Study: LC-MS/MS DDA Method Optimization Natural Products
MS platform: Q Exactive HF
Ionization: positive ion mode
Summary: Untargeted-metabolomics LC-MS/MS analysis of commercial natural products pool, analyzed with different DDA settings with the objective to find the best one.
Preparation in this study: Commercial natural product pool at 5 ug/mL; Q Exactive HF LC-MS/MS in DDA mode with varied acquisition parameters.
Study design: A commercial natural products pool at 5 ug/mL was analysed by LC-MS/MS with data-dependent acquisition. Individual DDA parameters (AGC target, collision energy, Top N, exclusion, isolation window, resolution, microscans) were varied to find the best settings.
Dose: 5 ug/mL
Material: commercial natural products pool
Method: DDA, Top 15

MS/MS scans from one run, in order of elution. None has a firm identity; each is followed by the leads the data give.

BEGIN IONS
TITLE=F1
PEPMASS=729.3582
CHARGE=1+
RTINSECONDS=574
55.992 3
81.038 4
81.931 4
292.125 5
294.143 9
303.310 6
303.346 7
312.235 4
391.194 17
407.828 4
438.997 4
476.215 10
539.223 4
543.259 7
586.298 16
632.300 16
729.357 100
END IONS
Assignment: C37H50N6NaO8+; most likely C37H50N6O8 as [M+Na]+. No structure assigned. Estimated probability 0.84.
Candidates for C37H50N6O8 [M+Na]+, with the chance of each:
  0.14 CCCC=CC=CC(=O)NC(Cc1ccccc1)C(=O)NC1COC(=O)C2CCCN2C(=O)C(C)NC(=O)C(C)N(C)C(=O)C2CCCN2C1=O (in silico)
  0.86 other

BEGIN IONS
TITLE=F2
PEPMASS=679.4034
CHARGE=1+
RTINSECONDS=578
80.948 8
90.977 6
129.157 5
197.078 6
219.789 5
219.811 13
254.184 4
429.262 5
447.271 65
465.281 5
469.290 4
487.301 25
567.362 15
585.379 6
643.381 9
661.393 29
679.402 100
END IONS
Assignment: Losses from the precursor: H2O to 661.393. Ion formula probably C35H60NaO11+. This scan alone may not settle the call. Estimated probability 0.70.
Candidates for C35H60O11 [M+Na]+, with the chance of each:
  0.30 Monensin B, COC(C(C)C(=O)O)C(C)C1OC2(CCC(C)(C3CCC(C)(C4OC(C5OC(O)(CO)C(C)CC5C)CC4C)O3)O2)CC(O)C1C
  0.70 other

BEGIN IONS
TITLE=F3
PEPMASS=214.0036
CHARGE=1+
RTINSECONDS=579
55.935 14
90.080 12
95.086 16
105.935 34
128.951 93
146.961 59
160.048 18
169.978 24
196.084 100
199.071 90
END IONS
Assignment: Reads as inorganic or metal-containing ion. This scan alone may not settle the call. Estimated probability 0.78.
